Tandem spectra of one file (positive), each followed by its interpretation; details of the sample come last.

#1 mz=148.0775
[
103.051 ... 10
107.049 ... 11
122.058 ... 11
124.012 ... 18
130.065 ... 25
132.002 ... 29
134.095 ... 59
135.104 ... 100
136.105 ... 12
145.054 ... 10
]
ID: Ion formula C9H10NO+; adduct and structure open. Possibly formed in the source. Much of the strong signal is not assigned to this ion. RT = 243 s

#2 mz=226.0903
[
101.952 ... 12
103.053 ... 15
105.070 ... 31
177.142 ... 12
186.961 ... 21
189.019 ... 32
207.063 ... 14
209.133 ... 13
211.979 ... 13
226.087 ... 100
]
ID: Not annotated. RT = 260 s

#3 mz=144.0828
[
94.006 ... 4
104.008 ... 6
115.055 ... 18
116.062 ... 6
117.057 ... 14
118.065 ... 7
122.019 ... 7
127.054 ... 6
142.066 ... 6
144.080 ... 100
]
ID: Ion formula probably C10H10N+. RT = 261 s

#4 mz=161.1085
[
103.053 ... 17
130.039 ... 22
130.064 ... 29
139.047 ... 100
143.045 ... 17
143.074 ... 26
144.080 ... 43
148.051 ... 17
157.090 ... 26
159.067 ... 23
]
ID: Ion formula probably C10H13N2+. Much of the strong signal is not assigned to this ion. RT = 262 s

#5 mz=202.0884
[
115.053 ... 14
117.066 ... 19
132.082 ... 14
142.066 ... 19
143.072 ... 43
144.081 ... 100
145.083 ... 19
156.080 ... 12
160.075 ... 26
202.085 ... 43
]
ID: Ion formula probably C12H12NO2+. This spectrum alone may not be enough to confirm it. RT = 265 s.
Assigned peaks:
m/z 115.053 C9H7+ (C3H5NO2 lost)
m/z 132.082 C9H10N+ (C3H2O2 lost)
m/z 142.066 C10H8N+ (C2H4O2 lost)
m/z 144.081 C10H10N+ (C2H2O2 lost)
m/z 156.080 C11H10N+ (CH2O2 lost)
m/z 160.075 C10H10NO+ (C2H2O lost)
Possible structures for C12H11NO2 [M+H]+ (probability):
quinolin-4-ylmethyl acetate, CC(=O)OCc1ccnc2ccccc12, p=29%
none of these, p=71%

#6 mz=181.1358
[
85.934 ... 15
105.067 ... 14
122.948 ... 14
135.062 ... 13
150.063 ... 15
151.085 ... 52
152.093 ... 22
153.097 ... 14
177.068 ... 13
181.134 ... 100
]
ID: Tentative formulas, best first: C10H17N2O+, score 0.10. RT = 284 s

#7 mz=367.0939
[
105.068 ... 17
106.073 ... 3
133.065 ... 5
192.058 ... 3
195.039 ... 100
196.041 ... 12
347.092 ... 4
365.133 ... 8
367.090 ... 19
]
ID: Tentative formulas, best first: C19H15N2O6+, score 0.19. RT = 294 s

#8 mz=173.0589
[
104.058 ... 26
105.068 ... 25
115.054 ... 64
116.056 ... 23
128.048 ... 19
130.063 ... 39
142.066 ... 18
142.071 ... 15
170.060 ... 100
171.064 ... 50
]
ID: No annotation. RT = 299 s

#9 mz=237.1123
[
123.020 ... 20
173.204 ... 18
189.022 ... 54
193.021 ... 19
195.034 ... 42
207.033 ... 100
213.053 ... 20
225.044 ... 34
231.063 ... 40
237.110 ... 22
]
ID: No confident match or formula. RT = 302 s

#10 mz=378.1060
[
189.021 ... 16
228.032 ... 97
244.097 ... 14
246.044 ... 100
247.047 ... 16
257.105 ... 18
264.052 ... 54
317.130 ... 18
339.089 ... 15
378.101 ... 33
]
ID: Tentative formulas, best first: C13H21N3O8P+, score 0.15. RT = 303 s

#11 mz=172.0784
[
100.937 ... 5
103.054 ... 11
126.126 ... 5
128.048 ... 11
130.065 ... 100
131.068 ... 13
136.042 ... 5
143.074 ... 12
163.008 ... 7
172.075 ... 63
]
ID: Tentative formulas, best first: C11H10NO+, score 0.64. If C11H10NO+: assigned ions: 130.065 C9H8N+, 128.048 C9H6N+, 103.054 C8H7+. RT = 305 s

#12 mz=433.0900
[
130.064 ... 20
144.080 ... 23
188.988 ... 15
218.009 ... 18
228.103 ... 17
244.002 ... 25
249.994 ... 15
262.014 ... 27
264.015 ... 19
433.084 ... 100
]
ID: No confident match or formula. RT = 305 s

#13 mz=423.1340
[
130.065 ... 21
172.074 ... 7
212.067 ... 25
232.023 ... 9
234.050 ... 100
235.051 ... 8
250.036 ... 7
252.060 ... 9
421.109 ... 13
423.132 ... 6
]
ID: Tentative formulas, best first: C18H23N4O6S+, score 0.14. RT = 306 s

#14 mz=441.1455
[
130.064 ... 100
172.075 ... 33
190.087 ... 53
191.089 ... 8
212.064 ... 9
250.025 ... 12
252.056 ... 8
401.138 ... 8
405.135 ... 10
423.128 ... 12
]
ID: Tentative formulas, best first: C18H25N4O7S+, score 0.09. RT = 307 s

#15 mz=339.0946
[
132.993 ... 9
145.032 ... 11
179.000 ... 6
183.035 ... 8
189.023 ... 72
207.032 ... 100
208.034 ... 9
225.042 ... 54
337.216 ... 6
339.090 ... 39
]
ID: Likely siloxane background ion. RT = 324 s

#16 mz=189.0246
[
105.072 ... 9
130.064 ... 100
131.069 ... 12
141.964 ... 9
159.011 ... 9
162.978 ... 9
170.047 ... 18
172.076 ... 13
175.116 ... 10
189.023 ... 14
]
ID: Unassigned. RT = 325 s

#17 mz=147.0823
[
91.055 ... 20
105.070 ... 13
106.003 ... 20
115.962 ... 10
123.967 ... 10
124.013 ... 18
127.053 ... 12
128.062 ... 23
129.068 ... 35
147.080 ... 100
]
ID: Ion C10H11O+, likely [M+H]+ of C10H10O; structure open. RT = 345 s

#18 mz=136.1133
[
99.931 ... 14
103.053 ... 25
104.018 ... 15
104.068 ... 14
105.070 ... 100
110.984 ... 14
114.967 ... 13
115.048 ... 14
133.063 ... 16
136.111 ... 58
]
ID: Ion formula C9H14N+; adduct and structure open. RT = 348 s

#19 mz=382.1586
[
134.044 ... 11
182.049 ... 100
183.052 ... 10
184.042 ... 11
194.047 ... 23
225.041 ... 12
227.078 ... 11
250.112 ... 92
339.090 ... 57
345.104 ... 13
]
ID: Ion formula probably C16H24N5O4S+. A better scan would help confirm this. RT = 360 s.
Assigned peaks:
m/z 134.044 C4H8NO4+
m/z 184.042 C8H10NO2S+
m/z 225.041 C8H9N4O2S+
m/z 250.112 C11H16N5S+
Possible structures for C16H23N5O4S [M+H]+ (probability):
CSc1nc(NCC=C(C)C)c2ncn(C3OC(CO)C(O)C3O)c2n1, p=28%
C=C(C)CCNc1nc(SC)nc2c1ncn2C1OC(CO)C(O)C1O, p=7%
none of these, p=65%

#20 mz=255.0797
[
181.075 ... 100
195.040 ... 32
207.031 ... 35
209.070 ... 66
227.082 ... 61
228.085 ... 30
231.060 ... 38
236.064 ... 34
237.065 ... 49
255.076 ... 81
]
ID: Ion formula probably C14H11N2O3+. A better scan would help confirm this. RT = 361 s

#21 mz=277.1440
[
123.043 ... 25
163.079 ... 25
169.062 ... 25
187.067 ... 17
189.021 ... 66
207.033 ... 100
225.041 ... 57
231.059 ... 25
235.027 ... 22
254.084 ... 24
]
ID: Not annotated. RT = 362 s

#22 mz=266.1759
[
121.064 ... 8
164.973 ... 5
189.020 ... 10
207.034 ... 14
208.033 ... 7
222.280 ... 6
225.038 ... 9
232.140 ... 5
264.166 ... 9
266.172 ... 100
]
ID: Ion formula probably C15H24NO3+. RT = 364 s

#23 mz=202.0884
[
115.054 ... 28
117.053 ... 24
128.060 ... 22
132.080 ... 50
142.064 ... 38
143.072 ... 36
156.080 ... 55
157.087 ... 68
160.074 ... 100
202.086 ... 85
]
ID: Ion C12H12NO2+, likely [M+H]+ of C12H11NO2; structure open. RT = 364 s.
Assigned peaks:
m/z 115.054 C9H7+ (C3H5NO2 lost)
m/z 132.080 C9H10N+ (C3H2O2 lost)
m/z 142.064 C10H8N+ (C2H4O2 lost)
m/z 156.080 C11H10N+ (CH2O2 lost)
m/z 160.074 C10H10NO+ (C2H2O lost)
m/z 202.086 precursor

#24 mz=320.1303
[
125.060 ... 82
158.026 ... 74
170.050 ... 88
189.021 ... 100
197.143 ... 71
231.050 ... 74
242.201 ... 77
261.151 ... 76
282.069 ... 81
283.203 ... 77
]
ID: Ion formula probably C18H19NNaO3+. Another ion of the same compound would help confirm this. RT = 391 s

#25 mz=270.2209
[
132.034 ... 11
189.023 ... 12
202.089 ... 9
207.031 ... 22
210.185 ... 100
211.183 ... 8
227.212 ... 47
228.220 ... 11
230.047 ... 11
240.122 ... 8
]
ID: Losses from the precursor: HNCO to 227.212. RT = 420 s

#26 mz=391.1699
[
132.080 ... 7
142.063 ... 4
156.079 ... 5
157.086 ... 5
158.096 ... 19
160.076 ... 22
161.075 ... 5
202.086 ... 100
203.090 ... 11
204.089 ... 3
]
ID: Tentative formulas, best first: C20H27N2O4S+, score 0.22. RT = 431 s

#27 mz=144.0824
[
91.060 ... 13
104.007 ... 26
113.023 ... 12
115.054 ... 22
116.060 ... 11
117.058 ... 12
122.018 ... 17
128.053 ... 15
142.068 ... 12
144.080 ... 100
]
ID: Ion formula probably C10H10N+. A better scan would help confirm this. RT = 448 s

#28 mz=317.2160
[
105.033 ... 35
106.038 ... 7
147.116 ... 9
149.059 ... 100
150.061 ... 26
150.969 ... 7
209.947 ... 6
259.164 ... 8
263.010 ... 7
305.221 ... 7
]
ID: Ion formula probably C20H29O3+. A better scan would help confirm this. RT = 507 s.
Assigned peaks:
m/z 105.033 C7H5O+
m/z 147.116 C11H15+
m/z 149.059 C9H9O2+

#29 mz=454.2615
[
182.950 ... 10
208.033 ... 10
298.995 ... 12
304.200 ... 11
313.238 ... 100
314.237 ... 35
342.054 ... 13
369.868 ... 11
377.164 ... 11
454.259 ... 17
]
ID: Losses from the precursor: C2H8NO4P to 313.238. RT = 510 s

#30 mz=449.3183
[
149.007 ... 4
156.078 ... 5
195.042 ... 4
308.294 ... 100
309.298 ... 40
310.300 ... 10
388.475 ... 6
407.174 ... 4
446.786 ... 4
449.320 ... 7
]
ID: Losses from the precursor: C2H8NO4P to 308.294. Tentative formulas, best first: C29H41N2O2+, score 0.12. RT = 527 s

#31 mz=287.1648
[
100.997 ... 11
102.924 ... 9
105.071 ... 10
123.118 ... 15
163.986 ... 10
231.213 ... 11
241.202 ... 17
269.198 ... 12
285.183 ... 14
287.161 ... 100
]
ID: Ion formula probably C18H23O3+. This spectrum alone may not be enough to confirm it. RT = 537 s

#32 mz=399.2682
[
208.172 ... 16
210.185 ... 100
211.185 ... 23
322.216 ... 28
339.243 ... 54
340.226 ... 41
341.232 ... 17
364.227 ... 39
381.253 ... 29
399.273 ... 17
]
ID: Losses from the precursor: H2O to 381.253, H2O + NH3 to 364.227, C2H4O2 to 339.243. RT = 538 s

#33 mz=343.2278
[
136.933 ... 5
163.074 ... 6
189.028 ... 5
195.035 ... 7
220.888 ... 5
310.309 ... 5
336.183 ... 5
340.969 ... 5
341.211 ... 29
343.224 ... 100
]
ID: Ion formula probably C20H32NaO3+. A better scan would help confirm this. RT = 547 s

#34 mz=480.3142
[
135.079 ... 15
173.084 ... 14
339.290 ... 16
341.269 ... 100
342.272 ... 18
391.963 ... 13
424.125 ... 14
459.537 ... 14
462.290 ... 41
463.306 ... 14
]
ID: Ion formula probably C23H47NO7P+. A better scan would help confirm this. RT = 568 s.
Assigned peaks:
m/z 135.079 C9H11O+
m/z 339.290 C21H39O3+
m/z 341.269 C20H37O4+

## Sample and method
Organism: Actinomyces meyeri
Instrument: maXis
Sample: material: biofilm extract
Dataset: LCMS data from oral isolates during in vitro metabolism of sugar and lactate
Tags: oral bacteria
